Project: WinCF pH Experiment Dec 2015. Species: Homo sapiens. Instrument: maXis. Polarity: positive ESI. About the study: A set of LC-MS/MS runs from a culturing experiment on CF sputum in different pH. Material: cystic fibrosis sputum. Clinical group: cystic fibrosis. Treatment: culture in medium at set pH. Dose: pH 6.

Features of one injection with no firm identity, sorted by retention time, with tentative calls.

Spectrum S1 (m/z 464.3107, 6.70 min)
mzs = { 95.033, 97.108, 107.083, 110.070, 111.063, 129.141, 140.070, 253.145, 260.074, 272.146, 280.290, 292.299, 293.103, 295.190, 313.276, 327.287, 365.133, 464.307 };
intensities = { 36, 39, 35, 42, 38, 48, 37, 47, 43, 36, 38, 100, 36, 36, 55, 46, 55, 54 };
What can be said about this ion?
Ion formula probably C23H47NO6P+. A better scan would help confirm this.

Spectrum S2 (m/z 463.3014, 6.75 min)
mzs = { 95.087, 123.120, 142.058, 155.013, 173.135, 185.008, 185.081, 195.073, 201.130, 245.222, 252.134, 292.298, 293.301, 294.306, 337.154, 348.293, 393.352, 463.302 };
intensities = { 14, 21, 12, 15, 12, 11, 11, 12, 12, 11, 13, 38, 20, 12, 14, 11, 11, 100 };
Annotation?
Formula: undetermined. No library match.

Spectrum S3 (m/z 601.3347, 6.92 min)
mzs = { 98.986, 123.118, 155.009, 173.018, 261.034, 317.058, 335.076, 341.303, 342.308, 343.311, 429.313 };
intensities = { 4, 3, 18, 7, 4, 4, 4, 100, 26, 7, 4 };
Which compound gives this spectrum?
Likely the lipid LPI 18:0 (C27H53O12P, [M+H]+). (p = 0.75).
Annotated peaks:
- 155.009 = C3H8O5P+
- 341.303 = C21H41O3+

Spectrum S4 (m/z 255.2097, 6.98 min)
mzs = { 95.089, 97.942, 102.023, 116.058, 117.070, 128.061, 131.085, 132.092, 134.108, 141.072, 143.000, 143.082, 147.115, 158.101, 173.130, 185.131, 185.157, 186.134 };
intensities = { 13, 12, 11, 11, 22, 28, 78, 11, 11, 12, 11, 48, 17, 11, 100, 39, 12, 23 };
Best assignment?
Ion formula probably C19H27+. Some main peaks are unassigned, so the spectrum may be mixed.

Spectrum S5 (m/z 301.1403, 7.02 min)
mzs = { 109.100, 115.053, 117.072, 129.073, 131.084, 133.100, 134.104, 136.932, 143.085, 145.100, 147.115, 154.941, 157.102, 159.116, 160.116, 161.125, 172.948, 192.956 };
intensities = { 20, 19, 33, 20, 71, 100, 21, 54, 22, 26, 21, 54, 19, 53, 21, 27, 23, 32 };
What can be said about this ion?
Ion formula probably C16H22NaO4+. A better scan would help confirm this.

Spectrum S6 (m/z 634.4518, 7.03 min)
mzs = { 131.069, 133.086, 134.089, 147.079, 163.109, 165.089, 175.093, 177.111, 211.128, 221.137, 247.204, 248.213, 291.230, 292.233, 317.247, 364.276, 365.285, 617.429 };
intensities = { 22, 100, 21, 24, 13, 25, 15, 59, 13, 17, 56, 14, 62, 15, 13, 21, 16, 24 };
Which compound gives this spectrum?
Tentatively Nonoxynol-9, CCCCCCCCCc1ccc(OCCOCCOCCOCCOCCOCCOCCOCCOCCO)cc1 (C33H60O10, [M+NH4]+). Class: Phenol ethers. (p = 0.50).
Annotated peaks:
- 131.069 = C6H11O3+
- 133.086 = C6H13O3+
- 147.079 = C10H11O+
- 177.111 = C8H17O4+
- 221.137 = C10H21O5+
- 247.204 = C17H27O+
- 248.213 = C17H28O+•
- 291.230 = C19H31O2+
- 317.247 = C21H33O2+
Chance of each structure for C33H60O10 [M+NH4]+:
- Nonoxynol-9, CCCCCCCCCc1ccc(OCCOCCOCCOCCOCCOCCOCCOCCOCCO)cc1, p=50%
- CCC(C)CCC(CC)c1ccc(OCCOCCOCCOCCOCCOCCOCCOCCOCCO)cc1, p=7%
- CCC(C)CC(C)(CC)c1ccc(OCCOCCOCCOCCOCCOCCOCCOCCOCCO)cc1, p=6%
- CCCCCCC(C)(C)c1ccc(OCCOCCOCCOCCOCCOCCOCCOCCOCCO)cc1, p=5%
- other, p=32%

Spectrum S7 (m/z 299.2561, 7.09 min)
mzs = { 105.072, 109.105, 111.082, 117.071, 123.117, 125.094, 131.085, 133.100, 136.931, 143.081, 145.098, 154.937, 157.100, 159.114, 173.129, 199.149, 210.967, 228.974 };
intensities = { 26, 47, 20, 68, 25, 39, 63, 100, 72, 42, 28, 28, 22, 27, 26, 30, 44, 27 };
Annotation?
Ion formula C18H35O3+; adduct and structure open. Some main peaks are unassigned, so the spectrum may be mixed.

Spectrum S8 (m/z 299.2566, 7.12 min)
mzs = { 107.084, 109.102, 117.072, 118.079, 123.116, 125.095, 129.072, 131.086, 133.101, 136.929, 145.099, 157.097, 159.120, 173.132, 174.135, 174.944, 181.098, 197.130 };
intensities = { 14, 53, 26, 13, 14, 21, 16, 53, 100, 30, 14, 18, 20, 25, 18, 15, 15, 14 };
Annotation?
Ion formula C18H35O3+; adduct and structure open. Some main peaks are unassigned, so the spectrum may be mixed.

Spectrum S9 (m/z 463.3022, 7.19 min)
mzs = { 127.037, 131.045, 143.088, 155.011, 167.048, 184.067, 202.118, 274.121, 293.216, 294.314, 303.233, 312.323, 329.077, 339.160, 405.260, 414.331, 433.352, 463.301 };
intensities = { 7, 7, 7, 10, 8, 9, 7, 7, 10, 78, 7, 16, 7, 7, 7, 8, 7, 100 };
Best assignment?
Formula: undetermined. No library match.

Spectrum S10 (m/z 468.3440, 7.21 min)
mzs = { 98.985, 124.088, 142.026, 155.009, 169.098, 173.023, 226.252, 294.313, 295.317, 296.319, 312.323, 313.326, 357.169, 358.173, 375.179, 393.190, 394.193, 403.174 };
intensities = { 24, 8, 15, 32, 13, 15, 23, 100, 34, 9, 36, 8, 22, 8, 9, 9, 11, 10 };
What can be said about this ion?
Likely the lipid LPE O-18:0 (C23H50NO6P, [M+H]+). A better scan would help confirm this. (p = 0.73).
Annotated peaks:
- 98.985 = H4O4P+
- 142.026 = C2H9NO4P+
- 155.009 = C3H8O5P+
- 169.098 = C6H18O3P+
- 226.252 = C15H32N+
- 294.313 = C20H40N+
- 312.323 = C20H42NO+

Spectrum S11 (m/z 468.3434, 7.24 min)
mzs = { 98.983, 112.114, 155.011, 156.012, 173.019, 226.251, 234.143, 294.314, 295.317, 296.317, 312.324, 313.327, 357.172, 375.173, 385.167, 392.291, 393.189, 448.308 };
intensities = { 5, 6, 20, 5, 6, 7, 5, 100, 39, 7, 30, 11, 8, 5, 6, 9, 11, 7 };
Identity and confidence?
Ion formula probably C23H51NO6P+. (p = 0.58).
Annotated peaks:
- 98.983 = H4O4P+
- 155.011 = C3H8O5P+
- 173.019 = C3H10O6P+
- 226.251 = C15H32N+
- 294.314 = C20H40N+
- 312.324 = C20H42NO+
- 392.291 = C20H43NO4P+ (C3H8O2 lost)

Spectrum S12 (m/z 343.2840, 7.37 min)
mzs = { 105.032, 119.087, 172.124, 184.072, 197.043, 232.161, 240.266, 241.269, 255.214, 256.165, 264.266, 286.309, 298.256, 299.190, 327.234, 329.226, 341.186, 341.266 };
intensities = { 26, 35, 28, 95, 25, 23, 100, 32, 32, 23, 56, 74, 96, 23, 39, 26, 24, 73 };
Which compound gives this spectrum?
Formula: undetermined. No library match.

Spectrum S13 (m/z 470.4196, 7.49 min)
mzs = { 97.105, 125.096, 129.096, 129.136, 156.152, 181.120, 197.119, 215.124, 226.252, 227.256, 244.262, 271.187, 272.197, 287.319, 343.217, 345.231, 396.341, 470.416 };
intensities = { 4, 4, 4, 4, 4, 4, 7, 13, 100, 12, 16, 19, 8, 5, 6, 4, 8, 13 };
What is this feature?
Ion formula probably C28H56NO4+. A better scan would help confirm this. (p = 0.81).
Annotated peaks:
- 125.096 = C8H13O+
- 226.252 = C15H32N+
- 244.262 = C15H34NO+
- 470.416 = C28H56NO4+ precursor
Chance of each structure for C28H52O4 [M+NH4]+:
- 3-hydroxy octanoic acid-C20:1, CCCCCCCCC=CCCCCCCCCCC(=O)OC(CCCCC)CC(=O)O, p=7%
- other, p=93%

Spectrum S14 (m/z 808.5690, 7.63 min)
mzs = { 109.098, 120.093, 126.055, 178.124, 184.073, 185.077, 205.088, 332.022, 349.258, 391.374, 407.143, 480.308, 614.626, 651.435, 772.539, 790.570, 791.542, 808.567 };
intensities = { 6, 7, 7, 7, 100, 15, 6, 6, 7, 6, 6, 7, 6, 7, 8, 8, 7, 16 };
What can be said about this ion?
Ion C42H83NO11P+, likely [M+H]+ of C42H82NO11P; structure open. A better scan would help confirm this. (p = 0.70).
Annotated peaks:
- 126.055 = C6H8NO2+
- 184.073 = C5H15NO4P+
- 349.258 = C18H37O6+
- 480.308 = C23H47NO7P+
- 791.542 = C42H80O11P+ (NH3 lost)
- 808.567 = C42H83NO11P+ precursor
Chance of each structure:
- CCCCCCCCCCCCCCCC(=O)OCC(COP(=O)([O-])OCC[N+](C)(C)C)OC(=O)CCCCCCCC1OOC(CCCCCCCC)O1 as [M+H]+, p=31%
- CCCCCCCCCCCCCCCC(=O)OCC(COP(=O)(O)OCC[N+](C)(C)C)OC(=O)CCCCCCCC1OOOC1CCCCCCCC as [M]+, p=5%
- other, p=64%

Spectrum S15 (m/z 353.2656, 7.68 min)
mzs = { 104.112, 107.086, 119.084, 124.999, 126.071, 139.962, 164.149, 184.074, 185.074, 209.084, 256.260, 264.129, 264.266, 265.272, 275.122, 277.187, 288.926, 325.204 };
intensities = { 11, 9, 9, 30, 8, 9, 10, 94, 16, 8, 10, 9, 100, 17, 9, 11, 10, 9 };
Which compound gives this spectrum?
By mass alone: 107.086 C8H11+. Formula: undetermined. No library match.

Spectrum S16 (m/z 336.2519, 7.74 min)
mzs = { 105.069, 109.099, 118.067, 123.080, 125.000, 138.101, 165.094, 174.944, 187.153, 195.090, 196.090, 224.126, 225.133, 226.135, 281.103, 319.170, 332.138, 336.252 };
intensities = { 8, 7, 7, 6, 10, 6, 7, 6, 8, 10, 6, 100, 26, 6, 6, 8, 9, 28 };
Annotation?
Ion C20H34NO3+, likely [M+H]+ of C20H33NO3; structure open. (p = 0.83).
Annotated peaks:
- 105.069 = C8H9+
- 123.080 = C8H11O+
- 224.126 = C12H18NO3+
- 336.252 = C20H34NO3+ precursor

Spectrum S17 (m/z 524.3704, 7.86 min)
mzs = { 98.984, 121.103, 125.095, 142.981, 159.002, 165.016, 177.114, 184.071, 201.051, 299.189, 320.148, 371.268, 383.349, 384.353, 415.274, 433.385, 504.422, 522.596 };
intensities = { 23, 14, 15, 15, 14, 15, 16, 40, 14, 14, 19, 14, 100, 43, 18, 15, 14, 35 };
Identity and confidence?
Ion formula probably C26H55NO7P+.

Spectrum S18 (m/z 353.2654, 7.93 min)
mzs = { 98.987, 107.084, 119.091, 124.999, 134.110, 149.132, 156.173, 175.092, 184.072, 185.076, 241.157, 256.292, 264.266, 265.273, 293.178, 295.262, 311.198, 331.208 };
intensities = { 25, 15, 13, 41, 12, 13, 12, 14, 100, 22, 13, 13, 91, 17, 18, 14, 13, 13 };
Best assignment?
By mass alone: 149.132 C11H17+. Formula: undetermined. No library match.

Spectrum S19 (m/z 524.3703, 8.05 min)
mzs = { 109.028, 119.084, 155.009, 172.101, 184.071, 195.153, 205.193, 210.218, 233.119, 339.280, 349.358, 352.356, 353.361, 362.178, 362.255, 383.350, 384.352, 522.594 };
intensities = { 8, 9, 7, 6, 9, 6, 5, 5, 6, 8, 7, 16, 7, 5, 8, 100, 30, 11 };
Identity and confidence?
Ion formula probably C26H55NO7P+. (p = 0.75).
Annotated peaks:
- 109.028 = C6H5O2+
- 119.084 = C9H11+
- 155.009 = C3H8O5P+
- 184.071 = C5H15NO4P+
- 205.193 = C15H25+
- 352.356 = C23H46NO+
- 383.350 = C24H47O3+

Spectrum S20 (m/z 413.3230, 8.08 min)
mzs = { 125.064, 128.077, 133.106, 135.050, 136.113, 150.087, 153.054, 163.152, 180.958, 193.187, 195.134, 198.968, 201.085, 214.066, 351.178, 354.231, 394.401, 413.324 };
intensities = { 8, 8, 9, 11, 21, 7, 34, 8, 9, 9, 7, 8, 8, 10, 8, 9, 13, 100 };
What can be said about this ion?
Formula: undetermined. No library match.

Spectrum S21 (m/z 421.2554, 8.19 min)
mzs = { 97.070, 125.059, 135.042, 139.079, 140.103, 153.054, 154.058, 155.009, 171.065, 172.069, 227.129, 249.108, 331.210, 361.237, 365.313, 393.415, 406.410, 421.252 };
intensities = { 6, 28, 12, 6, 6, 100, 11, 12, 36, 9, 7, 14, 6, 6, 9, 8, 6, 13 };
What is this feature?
Ion formula probably C24H37O6+. (p = 0.84).
Annotated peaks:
- 125.059 = C7H9O2+
- 135.042 = C8H7O2+
- 153.054 = C8H9O3+
- 171.065 = C8H11O4+
- 331.210 = C17H31O6+ (C7H6 lost)
- 361.237 = C22H33O4+ (C2H4O2 lost)

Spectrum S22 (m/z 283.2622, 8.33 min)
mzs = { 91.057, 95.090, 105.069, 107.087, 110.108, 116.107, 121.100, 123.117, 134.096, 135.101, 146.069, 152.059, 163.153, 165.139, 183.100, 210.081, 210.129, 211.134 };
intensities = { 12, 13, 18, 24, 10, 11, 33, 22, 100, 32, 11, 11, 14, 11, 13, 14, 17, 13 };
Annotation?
Ion formula probably C18H35O2+. Some main peaks are unassigned, so the spectrum may be mixed.

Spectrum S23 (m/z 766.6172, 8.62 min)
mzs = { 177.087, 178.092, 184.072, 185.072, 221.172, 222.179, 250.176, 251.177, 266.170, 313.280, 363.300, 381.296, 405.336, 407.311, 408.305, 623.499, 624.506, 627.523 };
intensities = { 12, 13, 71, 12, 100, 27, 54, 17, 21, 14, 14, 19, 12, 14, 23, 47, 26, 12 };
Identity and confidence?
Formula: undetermined. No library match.

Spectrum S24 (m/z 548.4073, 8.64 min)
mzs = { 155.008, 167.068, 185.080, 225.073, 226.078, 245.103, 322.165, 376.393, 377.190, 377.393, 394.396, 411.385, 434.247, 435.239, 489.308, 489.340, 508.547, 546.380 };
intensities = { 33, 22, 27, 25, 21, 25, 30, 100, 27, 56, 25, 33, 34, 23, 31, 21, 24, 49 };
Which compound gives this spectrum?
Ion formula probably C29H59NO6P+. A better scan would help confirm this.

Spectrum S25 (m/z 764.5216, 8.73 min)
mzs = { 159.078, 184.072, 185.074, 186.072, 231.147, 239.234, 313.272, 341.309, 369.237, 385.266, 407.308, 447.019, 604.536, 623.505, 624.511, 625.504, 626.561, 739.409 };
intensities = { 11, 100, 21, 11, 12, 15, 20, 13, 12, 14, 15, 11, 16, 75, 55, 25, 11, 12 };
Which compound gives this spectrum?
Ion formula probably C43H75NO8P+. Class: Glycerophospholipids. (p = 0.75).
Annotated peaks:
- 184.072 = C5H15NO4P+
- 313.272 = C19H37O3+
- 341.309 = C24H39N+•
- 369.237 = C17H38O6P+
- 623.505 = C41H67O4+
- 624.511 = C37H71NO4P+
- 626.561 = C42H74O3+•
